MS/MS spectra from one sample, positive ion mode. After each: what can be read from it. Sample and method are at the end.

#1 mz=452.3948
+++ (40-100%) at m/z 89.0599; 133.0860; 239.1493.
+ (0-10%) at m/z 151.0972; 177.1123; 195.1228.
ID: Assigned ions: 239.1493 C10H23O6+, 151.0972 C6H15O4+. Likely CCCCCCCCCCCCCCOCCOCCOCCOCCOCCO or a close isomer (C24H50O6, [M+NH4]+). Class: Organooxygen compounds. Retention time: 712 s.
Candidates for C24H50O6 [M+NH4]+, with the chance of each: 0.75 CCCCCCCCCCCCCCOCCOCCOCCOCCOCCO; 0.25 something else

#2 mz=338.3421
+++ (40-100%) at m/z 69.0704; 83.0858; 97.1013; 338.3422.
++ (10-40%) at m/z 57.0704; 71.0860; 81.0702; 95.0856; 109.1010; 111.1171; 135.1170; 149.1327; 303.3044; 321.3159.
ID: Losses from the precursor: NH3 to 321.3159, H2O + NH3 to 303.3044. Ion C22H44NO+, likely [M+H]+ of C22H43NO; structure open. Class: Fatty Acyls. Retention time: 710 s.

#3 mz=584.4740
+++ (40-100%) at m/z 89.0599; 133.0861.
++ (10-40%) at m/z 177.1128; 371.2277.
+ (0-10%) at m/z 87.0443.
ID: Fragments: 133.0861 C6H13O3+, 89.0599 C4H9O2+. [M+NH4]+ of C30H62O9; a weak lead is CCCCCCCCCCCCCCOCCOCCOCCOCCOCCOCCOCCOCCO or something close to it. Class: Organooxygen compounds. Retention time: 710 s.
Candidates for C30H62O9 [M+NH4]+, with the chance of each: 0.60 CCCCCCCCCCCCCCOCCOCCOCCOCCOCCOCCOCCOCCO; 0.40 something else

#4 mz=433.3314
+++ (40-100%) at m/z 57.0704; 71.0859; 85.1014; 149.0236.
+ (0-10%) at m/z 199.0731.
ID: Fragments: 149.0236 C8H5O3+, 85.1014 C6H13+, 71.0859 C5H11+, 57.0704 C4H9+. Ion C27H45O4+, likely [M+H]+ of C27H44O4; structure open. Class: Benzene and substituted derivatives. Retention time: 715 s.
Candidates for C27H44O4 [M+H]+, with the chance of each: 0.14 CC(C)CCCCCCCOC(=O)c1ccccc1C(=O)OCCCCCCC(C)C; 0.09 2-O-decyl 1-O-nonyl benzene-1,2-dicarboxylate, CCCCCCCCCCOC(=O)c1ccccc1C(=O)OCCCCCCCCC; 0.77 something else

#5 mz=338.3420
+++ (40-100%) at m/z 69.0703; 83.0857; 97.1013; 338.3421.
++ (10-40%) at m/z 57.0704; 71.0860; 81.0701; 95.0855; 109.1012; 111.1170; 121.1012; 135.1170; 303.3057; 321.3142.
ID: Losses from the precursor: H2O + NH3 to 303.3057. Ion C22H44NO+, likely [M+H]+ of C22H43NO; structure open. Class: Fatty Acyls. Retention time: 715 s.

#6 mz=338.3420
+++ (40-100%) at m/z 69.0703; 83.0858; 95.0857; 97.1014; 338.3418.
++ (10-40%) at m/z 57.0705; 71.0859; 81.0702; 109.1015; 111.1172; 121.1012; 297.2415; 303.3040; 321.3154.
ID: Losses from the precursor: NH3 to 321.3154, H2O + NH3 to 303.3040. Ion C22H44NO+, likely [M+H]+ of C22H43NO; structure open. Class: Fatty Acyls. Retention time: 696 s.

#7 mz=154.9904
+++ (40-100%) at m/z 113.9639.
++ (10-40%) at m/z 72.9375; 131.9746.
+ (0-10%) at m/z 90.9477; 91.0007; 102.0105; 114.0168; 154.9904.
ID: Reads as inorganic or metal-containing ion. Retention time: 696 s.

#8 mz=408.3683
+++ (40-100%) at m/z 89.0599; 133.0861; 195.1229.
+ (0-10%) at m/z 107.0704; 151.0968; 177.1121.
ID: Fragment formulas: 195.1229 C8H19O5+, 151.0968 C6H15O4+, 107.0704 C4H11O3+. [M+NH4]+ of C22H46O5; a weak lead is 2-[2-[2-(2-tetradecoxyethoxy)ethoxy]ethoxy]ethanol, CCCCCCCCCCCCCCOCCOCCOCCOCCO or something close to it. Class: Organooxygen compounds. Retention time: 714 s.
Candidates for C22H46O5 [M+NH4]+, with the chance of each: 0.64 2-[2-[2-(2-tetradecoxyethoxy)ethoxy]ethoxy]ethanol, CCCCCCCCCCCCCCOCCOCCOCCOCCO; 0.36 something else

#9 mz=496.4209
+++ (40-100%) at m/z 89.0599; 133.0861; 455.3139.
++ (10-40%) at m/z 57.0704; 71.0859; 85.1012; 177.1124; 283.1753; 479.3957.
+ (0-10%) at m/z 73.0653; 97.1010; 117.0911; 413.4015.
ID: Losses from the precursor: NH3 to 479.3957. [M+NH4]+ of C26H54O7; a weak lead is 3,6,9,12,15,18-Hexaoxadotriacontan-1-ol, CCCCCCCCCCCCCCOCCOCCOCCOCCOCCOCCO or something close to it. Class: Organooxygen compounds. Retention time: 718 s.
Candidates for C26H54O7 [M+NH4]+, with the chance of each: 0.42 3,6,9,12,15,18-Hexaoxadotriacontan-1-ol, CCCCCCCCCCCCCCOCCOCCOCCOCCOCCOCCO; 0.58 something else

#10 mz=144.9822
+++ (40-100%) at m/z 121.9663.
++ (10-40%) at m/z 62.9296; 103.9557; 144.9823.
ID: Reads as inorganic or metal-containing ion. Retention time: 718 s.

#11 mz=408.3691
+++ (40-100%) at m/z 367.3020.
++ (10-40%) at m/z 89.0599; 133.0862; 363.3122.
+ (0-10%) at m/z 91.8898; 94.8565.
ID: Losses from the precursor: C2H7N to 363.3122. Best ion formula, uncertain: C22H50NO5+. This scan alone may not settle the call. Some main peaks are unassigned, so the spectrum may be mixed. Retention time: 695 s.

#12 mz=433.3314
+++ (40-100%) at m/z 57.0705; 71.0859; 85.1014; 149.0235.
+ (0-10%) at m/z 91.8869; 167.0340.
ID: Ion C27H45O4+, likely [M+H]+ of C27H44O4; structure open. Class: Benzene and substituted derivatives. Retention time: 704 s.
Candidates for C27H44O4 [M+H]+, with the chance of each: 0.14 CC(C)CCCCCCCOC(=O)c1ccccc1C(=O)OCCCCCCC(C)C; 0.09 2-O-decyl 1-O-nonyl benzene-1,2-dicarboxylate, CCCCCCCCCCOC(=O)c1ccccc1C(=O)OCCCCCCCCC; 0.77 something else

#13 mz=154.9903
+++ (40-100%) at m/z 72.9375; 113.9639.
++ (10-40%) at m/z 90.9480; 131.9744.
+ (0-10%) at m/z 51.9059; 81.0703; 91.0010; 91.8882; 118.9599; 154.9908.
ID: Reads as inorganic or metal-containing ion. Retention time: 702 s.

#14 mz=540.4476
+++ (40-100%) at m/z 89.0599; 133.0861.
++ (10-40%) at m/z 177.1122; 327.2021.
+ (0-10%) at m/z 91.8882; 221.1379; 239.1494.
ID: [M+NH4]+ of C28H58O8; a weak lead is CCCCCCCCCCCCCCOCCOCCOCCOCCOCCOCCOCCO or something close to it. Class: Organooxygen compounds. Retention time: 710 s.
Candidates for C28H58O8 [M+NH4]+, with the chance of each: 0.60 CCCCCCCCCCCCCCOCCOCCOCCOCCOCCOCCOCCO; 0.40 something else

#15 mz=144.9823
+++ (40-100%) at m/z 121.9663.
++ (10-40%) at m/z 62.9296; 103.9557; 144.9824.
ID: Reads as inorganic or metal-containing ion. Retention time: 708 s.

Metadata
MS platform: Q Exactive
Extract: methanol-water 1:1
Method: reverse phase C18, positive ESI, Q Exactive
Material: Fries
Study: Burger ingredients common human diet
